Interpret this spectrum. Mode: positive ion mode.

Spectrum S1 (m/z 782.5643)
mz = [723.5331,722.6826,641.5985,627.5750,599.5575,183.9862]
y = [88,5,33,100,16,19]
Best ion formula, uncertain: C42H82NNaO8P+. A better scan would help confirm this. Retention time: 3450 s.
Peaks:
- 641.5985: C40H82O3P+

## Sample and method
Source: Homo sapiens
Acquired on: LTQ Orbitrap Velos
Treatment: mock infection
Time: 12 hours
Material: Calu-3 2B4 cells
Method: lipidomics, positive mode
Data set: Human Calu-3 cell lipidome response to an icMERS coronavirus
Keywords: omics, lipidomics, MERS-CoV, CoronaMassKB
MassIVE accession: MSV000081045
